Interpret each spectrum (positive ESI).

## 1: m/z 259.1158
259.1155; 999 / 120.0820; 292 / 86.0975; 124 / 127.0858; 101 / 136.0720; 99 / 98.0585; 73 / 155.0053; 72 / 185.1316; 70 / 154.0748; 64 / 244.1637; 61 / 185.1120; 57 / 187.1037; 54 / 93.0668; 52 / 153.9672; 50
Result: By mass alone: 86.0975 C5H12N+. Often a marker: 86.0975 (leucine or isoleucine immonium); isomers are possible. No confident formula. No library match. tR 2.0 min.

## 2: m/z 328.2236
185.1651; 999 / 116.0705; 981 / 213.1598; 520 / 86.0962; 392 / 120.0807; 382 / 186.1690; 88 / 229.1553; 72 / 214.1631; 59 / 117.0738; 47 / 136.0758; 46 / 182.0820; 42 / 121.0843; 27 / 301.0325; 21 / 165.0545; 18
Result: [M+H]+ of C16H29N3O4; a weak lead is Ile-Val-Pro, CCC(C)C(N)C(=O)NC(C(=O)N1CCCC1C(=O)O)C(C)C or something close to it. Likely class: Carboxylic acids and derivatives. (p = 0.52). tR 1.9 min.
Candidates for C16H29N3O4 [M+H]+, with the chance of each: Val-Leu-Pro, CC(C)CC(NC(=O)C(N)C(C)C)C(=O)N1CCCC1C(=O)O: 0.29; Val-Ile-Pro, CCC(C)C(NC(=O)C(N)C(C)C)C(=O)N1CCCC1C(=O)O: 0.14; Ile-Val-Pro, CCC(C)C(N)C(=O)NC(C(=O)N1CCCC1C(=O)O)C(C)C: 0.06; Leu-Val-Pro, CC(C)CC(N)C(=O)NC(C(=O)N1CCCC1C(=O)O)C(C)C: 0.05; none of these: 0.46

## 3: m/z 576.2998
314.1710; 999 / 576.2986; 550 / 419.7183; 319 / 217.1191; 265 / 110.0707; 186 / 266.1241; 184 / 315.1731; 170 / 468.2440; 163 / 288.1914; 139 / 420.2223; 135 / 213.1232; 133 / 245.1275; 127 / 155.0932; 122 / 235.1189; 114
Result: Best ion formula, uncertain: C28H42N5O8+. A better scan would help confirm this. (p = 0.71). tR 2.0 min.

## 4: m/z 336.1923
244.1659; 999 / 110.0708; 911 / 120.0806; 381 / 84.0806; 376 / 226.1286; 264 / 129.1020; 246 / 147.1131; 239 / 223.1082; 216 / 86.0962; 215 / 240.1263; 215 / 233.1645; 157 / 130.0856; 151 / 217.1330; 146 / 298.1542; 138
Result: [M+H]+ of C17H25N3O4; a weak lead is Leu-Phe-Gly, CC(C)CC(N)C(=O)NC(Cc1ccccc1)C(=O)NCC(=O)O or something close to it. Likely class: Polypeptides. A better scan would help confirm this. (p = 0.52). tR 2.1 min.
Candidates for C17H25N3O4 [M+H]+, with the chance of each: Leu-Phe-Gly, CC(C)CC(N)C(=O)NC(Cc1ccccc1)C(=O)NCC(=O)O: 0.34; Ile-Phe-Gly, CCC(C)C(N)C(=O)NC(Cc1ccccc1)C(=O)NCC(=O)O: 0.06; none of these: 0.60

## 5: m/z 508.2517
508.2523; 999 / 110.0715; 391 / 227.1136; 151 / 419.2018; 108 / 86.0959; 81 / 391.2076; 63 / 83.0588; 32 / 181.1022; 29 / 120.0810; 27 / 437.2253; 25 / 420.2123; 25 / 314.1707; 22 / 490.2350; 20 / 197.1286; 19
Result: Ion C22H34N7O7+, likely [M+H]+ of C22H33N7O7; structure open. (p = 0.85). tR 1.9 min.
Candidates for C22H33N7O7 [M+H]+, with the chance of each: CC(C)CC(NC(=O)CNC(=O)C1CCC(=O)N1)C(=O)NC(Cc1cnc[nH]1)C(=O)NC(C)C(=O)O (in silico): 0.12; CCC(C)C(NC(=O)CNC(=O)C1CCC(=O)N1)C(=O)NC(Cc1cnc[nH]1)C(=O)NC(C)C(=O)O (in silico): 0.07; none of these: 0.81

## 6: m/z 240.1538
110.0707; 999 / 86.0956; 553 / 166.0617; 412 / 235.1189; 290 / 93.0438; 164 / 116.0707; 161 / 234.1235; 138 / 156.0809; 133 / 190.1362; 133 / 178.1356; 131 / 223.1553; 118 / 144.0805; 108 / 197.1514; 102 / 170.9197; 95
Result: By mass alone: 86.0956 C5H12N+. Often a marker: 86.0956 (leucine or isoleucine immonium); isomers are possible. No confident formula. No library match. tR 1.9 min.

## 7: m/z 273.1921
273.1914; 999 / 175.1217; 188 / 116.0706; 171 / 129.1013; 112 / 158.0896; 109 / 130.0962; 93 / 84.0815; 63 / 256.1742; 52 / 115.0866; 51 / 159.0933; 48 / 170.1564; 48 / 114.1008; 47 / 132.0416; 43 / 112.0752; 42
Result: Ion C12H25N4O3+, likely [M+H]+ of C12H24N4O3; structure open. (p = 0.75). tR 2.0 min.
Candidates for C12H24N4O3 [M+H]+, with the chance of each: Arg-C6:0, CCCCCC(=O)NC(CCCNC(=N)N)C(=O)O (in silico): 0.11; none of these: 0.89

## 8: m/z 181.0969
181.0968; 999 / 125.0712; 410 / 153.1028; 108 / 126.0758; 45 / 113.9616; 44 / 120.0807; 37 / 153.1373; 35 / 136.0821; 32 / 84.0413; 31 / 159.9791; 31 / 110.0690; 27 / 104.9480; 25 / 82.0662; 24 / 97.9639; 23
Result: Losses from the precursor: CO to 153.1028. Composition C9H13N2O2+; not identified further. A better scan would help confirm this. (p = 0.92). tR 1.9 min.

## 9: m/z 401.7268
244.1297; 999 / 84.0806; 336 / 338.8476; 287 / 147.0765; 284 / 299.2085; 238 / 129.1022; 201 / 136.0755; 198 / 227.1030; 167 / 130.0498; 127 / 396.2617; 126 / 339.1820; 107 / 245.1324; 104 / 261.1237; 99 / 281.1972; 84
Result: By mass alone: 130.0498 C5H8NO3+, 84.0806 C5H10N+. Often a marker: 84.0806 (lysine or pipecolate immonium); isomers are possible. No confident formula. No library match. tR 2.1 min.

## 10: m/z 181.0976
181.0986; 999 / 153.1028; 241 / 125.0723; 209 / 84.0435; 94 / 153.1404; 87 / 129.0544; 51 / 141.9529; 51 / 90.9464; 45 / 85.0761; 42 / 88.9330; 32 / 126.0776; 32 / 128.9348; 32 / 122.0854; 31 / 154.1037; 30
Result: Losses from the precursor: CO to 153.1028. Composition C9H13N2O2+; not identified further. Possibly formed in the source. tR 1.9 min.

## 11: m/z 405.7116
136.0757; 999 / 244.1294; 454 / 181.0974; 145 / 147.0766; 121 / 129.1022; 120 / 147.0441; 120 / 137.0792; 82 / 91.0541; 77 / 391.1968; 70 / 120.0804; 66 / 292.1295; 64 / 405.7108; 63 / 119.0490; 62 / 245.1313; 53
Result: By mass alone: 91.0541 C7H7+. No confident formula. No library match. tR 2.2 min.

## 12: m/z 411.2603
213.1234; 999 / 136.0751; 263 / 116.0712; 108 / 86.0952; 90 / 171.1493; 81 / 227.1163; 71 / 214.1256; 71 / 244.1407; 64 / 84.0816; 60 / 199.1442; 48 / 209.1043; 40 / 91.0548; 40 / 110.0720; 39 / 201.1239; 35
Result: [M+H]+ of C20H34N4O5; a weak lead is CC(C)C(N)C(=O)NC(C(=O)N1CCCC1C(=O)N1CCCC1C(=O)O)C(C)C or something close to it. Likely class: Polypeptides. (p = 0.61). tR 2.1 min.
Candidates for C20H34N4O5 [M+H]+, with the chance of each: CC(C)C(N)C(=O)NC(C(=O)N1CCCC1C(=O)N1CCCC1C(=O)O)C(C)C: 0.61; none of these: 0.39

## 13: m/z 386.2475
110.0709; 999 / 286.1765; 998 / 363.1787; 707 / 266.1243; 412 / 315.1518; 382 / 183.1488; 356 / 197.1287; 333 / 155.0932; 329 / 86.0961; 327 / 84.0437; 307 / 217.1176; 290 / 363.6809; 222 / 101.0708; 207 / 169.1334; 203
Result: Ion C18H33N4O5+, likely [M+H]+ of C18H32N4O5; structure open. Likely class: Polypeptides. What was isolated is the M+1 isotope of that ion. (p = 0.86). tR 2.0 min.

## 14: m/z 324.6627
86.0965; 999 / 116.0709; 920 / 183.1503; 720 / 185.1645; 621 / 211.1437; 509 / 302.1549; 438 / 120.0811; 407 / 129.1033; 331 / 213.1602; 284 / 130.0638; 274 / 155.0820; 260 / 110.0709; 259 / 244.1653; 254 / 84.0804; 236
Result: By mass alone: 116.0709 C5H10NO2+, 86.0965 C5H12N+, 84.0804 C5H10N+. Often a marker: 86.0965 (leucine or isoleucine immonium), 84.0804 (lysine or pipecolate immonium); isomers are possible. No confident formula. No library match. tR 2.1 min.

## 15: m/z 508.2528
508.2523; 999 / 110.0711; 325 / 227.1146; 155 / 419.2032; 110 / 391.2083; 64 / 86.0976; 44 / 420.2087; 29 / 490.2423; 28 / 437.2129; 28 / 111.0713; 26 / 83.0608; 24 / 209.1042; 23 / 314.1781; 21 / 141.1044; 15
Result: Ion C22H34N7O7+, likely [M+H]+ of C22H33N7O7; structure open. Likely class: Polypeptides. (p = 0.90). tR 1.9 min.
Candidates for C22H33N7O7 [M+H]+, with the chance of each: CCC(C)C(NC(=O)CNC(=O)C1CCC(=O)N1)C(=O)NC(Cc1cnc[nH]1)C(=O)NC(C)C(=O)O (in silico): 0.21; none of these: 0.79

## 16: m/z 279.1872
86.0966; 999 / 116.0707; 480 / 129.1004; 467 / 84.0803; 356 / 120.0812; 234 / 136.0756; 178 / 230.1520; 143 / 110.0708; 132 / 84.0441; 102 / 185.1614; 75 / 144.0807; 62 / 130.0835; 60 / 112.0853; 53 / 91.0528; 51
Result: Best ion formula, uncertain: C19H23N2+. A better scan would help confirm this. (p = 0.77). tR 2.2 min.

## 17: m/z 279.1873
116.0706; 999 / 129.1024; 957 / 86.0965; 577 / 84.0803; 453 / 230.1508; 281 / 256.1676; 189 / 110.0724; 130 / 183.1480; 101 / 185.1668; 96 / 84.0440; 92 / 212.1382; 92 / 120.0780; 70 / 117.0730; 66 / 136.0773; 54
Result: Best ion formula, uncertain: C19H23N2+. A better scan would help confirm this. Much of the strong signal is not assigned to this ion. tR 2.2 min.

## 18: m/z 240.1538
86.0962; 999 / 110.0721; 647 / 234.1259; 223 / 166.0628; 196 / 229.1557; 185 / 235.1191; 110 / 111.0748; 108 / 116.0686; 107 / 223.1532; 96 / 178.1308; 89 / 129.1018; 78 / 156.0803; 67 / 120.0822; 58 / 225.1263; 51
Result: By mass alone: 86.0962 C5H12N+. Often a marker: 86.0962 (leucine or isoleucine immonium); isomers are possible. No confident formula. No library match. tR 2.0 min.

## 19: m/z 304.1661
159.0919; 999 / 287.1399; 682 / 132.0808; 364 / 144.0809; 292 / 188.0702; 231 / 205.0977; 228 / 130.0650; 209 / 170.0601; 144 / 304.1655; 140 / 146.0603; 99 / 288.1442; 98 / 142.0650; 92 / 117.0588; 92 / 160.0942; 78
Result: Losses from the precursor: NH3 to 287.1399. [M+H]+ of C16H21N3O3; a weak lead is tryptophylvaline, CC(C)C(NC(=O)C(N)Cc1c[nH]c2ccccc12)C(=O)O or something close to it. Likely class: Carboxylic acids and derivatives. (p = 0.57). tR 2.2 min.
Candidates for C16H21N3O3 [M+H]+, with the chance of each: tryptophylvaline, CC(C)C(NC(=O)C(N)Cc1c[nH]c2ccccc12)C(=O)O: 0.57; Val-trp, CC(C)C(N)C(=O)NC(Cc1c[nH]c2ccccc12)C(=O)O: 0.11; none of these: 0.32

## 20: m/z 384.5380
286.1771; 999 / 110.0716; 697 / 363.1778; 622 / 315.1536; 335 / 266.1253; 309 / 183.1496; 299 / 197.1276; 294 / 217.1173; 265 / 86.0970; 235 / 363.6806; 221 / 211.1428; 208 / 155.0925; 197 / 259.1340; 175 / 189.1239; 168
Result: By mass alone: 86.0970 C5H12N+. Often a marker: 86.0970 (leucine or isoleucine immonium); isomers are possible. No confident formula. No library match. tR 2.0 min.

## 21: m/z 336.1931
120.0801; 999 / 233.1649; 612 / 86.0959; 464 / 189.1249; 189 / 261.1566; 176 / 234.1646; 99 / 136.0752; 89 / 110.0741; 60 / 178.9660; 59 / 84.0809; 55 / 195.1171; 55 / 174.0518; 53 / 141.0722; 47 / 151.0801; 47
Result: Best ion formula, uncertain: C17H26N3O4+. (p = 0.58). tR 2.0 min.
Candidates for C17H25N3O4 [M+H]+, with the chance of each: Phe-Ile-Gly, CCC(C)C(NC(=O)C(N)Cc1ccccc1)C(=O)NCC(=O)O: 0.20; Phe-Leu-Gly, CC(C)CC(NC(=O)C(N)Cc1ccccc1)C(=O)NCC(=O)O: 0.15; Leu-Phe-Gly, CC(C)CC(N)C(=O)NC(Cc1ccccc1)C(=O)NCC(=O)O: 0.10; none of these: 0.55

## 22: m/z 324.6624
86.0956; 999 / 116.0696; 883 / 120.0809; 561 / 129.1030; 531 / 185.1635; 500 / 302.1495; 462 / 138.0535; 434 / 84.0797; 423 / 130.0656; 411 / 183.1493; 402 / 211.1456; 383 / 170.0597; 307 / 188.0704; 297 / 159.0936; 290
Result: By mass alone: 116.0696 C5H10NO2+, 86.0956 C5H12N+, 84.0797 C5H10N+. Often a marker: 86.0956 (leucine or isoleucine immonium), 84.0797 (lysine or pipecolate immonium); isomers are possible. No confident formula. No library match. tR 2.1 min.

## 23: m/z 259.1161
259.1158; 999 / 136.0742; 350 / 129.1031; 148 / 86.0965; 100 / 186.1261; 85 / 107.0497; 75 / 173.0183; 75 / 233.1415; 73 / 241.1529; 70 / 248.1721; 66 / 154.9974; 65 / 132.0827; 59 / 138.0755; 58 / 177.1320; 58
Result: By mass alone: 129.1031 C6H13N2O+, 107.0497 C7H7O+, 86.0965 C5H12N+. Often a marker: 86.0965 (leucine or isoleucine immonium); isomers are possible. No confident formula. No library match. tR 1.9 min.

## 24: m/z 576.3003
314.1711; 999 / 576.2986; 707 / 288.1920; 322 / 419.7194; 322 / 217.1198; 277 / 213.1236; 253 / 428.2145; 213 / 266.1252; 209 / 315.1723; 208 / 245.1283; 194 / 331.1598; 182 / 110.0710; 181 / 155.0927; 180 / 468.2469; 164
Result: Best ion formula, uncertain: C28H42N5O8+. A better scan would help confirm this. (p = 0.68). tR 2.0 min.

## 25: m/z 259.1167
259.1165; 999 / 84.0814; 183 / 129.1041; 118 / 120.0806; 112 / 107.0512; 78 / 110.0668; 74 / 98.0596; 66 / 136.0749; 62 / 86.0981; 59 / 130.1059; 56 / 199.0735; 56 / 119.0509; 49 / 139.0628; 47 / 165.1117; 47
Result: By mass alone: 84.0814 C5H10N+. Often a marker: 84.0814 (lysine or pipecolate immonium); isomers are possible. No confident formula. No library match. tR 1.9 min.

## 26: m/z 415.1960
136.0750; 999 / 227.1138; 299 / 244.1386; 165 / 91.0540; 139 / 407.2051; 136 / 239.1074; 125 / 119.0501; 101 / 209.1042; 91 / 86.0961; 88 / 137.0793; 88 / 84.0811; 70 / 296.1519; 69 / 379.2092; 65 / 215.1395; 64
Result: Best ion formula, uncertain: C21H27N4O5+. A better scan would help confirm this. (p = 0.61). tR 2.1 min.

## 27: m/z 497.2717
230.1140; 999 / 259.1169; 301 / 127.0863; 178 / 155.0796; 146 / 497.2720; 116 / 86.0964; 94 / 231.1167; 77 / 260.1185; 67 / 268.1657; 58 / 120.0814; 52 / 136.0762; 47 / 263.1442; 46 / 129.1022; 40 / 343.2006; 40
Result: [M+H]+ of C22H36N6O7; a weak lead is CCC(C)C(NC(=O)C1CCCN1C(=O)CN)C(=O)N1CCCC1C(=O)NC(CC(N)=O)C(=O)O or something close to it. Likely class: Polypeptides. (p = 0.51). tR 2.0 min.
Candidates for C22H36N6O7 [M+H]+, with the chance of each: CCC(C)C(NC(=O)C1CCCN1C(=O)CN)C(=O)N1CCCC1C(=O)NC(CC(N)=O)C(=O)O: 0.23; CCC(C)C(NC(=O)CNC(=O)C1CCCN1)C(=O)N1CCCC1C(=O)NC(CC(N)=O)C(=O)O (in silico): 0.04; CC(C)CC(NC(=O)C1CCCN1C(=O)CN)C(=O)N1CCCC1C(=O)NC(CC(N)=O)C(=O)O (in silico): 0.03; none of these: 0.70

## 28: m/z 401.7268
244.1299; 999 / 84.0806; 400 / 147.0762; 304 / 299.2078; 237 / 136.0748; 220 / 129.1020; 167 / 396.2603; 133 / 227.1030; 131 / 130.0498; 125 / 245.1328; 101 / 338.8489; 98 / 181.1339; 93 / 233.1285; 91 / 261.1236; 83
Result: By mass alone: 130.0498 C5H8NO3+, 84.0806 C5H10N+. Often a marker: 84.0806 (lysine or pipecolate immonium); isomers are possible. No confident formula. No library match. tR 2.2 min.

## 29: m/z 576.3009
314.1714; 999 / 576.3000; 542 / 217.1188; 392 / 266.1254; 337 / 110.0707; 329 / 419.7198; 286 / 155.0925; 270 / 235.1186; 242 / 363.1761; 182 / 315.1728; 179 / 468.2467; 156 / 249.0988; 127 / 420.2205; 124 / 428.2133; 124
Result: Ion C28H42N5O8+, likely [M+H]+ of C28H41N5O8; structure open. A better scan would help confirm this. (p = 0.71). tR 2.1 min.

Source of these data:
Organism listed for the study: Homo sapiens
MS platform: maXis
Run details: setting: anaerobic; material: culture supernatant; extract: SPE, 100% methanol elution; medium: tryptic soy broth; method: C18 reverse phase, positive ESI, maXis Impact HD; strain: Megasphaera micronuciformis DNF00954
Project: HMP cultures full set
